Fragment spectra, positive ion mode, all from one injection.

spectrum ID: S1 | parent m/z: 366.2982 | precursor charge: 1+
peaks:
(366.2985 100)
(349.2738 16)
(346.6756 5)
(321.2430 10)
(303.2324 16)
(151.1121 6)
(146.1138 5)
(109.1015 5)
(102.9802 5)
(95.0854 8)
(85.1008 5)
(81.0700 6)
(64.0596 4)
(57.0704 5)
Ion formula C20H41NNaO3+; adduct and structure open. This ion alone may not settle the call. Retention 6.0 min.

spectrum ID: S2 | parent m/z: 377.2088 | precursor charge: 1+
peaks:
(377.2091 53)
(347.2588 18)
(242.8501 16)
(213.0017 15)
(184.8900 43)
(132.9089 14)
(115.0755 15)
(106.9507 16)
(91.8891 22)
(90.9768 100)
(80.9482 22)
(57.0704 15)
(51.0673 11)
Ion formula probably C20H34KO4+. This ion alone may not settle the call. Retention 6.1 min.

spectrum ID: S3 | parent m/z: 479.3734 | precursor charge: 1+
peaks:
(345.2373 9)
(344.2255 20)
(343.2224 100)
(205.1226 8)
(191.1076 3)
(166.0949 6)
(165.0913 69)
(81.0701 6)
Ion formula probably C29H51O5+. Much of the strong signal is not assigned to this ion. Retention 6.1 min.

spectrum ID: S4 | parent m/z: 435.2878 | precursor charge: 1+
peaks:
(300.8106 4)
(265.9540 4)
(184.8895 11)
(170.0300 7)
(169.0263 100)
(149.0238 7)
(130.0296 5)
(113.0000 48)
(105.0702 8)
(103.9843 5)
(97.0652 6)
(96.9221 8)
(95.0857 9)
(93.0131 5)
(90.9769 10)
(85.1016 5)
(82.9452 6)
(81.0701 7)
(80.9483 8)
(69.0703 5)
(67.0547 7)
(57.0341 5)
Low-mass fragments fit 105.0702 C8H9+, 97.0652 C6H9O+, 95.0857 C7H11+, 85.1016 C6H13+, 81.0701 C6H9+, 67.0547 C5H7+. Tentative formulas, best first: C22H44O6P+ (score 0.45, explains 63%). Retention 6.2 min.

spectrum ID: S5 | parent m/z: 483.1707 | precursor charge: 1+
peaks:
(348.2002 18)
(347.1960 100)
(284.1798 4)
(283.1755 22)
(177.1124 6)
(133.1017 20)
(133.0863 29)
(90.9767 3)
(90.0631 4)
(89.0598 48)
Low-mass fragments fit 133.1017 C10H13+, 133.0863 C6H13O3+, 89.0598 C4H9O2+. Commonly read as 133.0863 (polyethylene glycol unit), 89.0598 (polyethylene glycol unit), though other structures fit. Retention 6.3 min.

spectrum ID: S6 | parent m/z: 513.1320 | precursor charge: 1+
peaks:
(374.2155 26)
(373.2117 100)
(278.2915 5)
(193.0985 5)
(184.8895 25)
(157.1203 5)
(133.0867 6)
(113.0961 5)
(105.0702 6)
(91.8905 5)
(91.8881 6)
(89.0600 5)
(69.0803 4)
Low-mass fragments fit 133.0867 C6H13O3+, 105.0702 C8H9+, 89.0600 C4H9O2+. Retention 6.5 min.

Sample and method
Organism: Homo sapiens
Acquired on: Q Exactive
Preparation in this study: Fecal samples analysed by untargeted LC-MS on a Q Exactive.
Material: feces
Clinical group: inflammatory bowel disease
Study: IBD Stool Samples Metabolomics
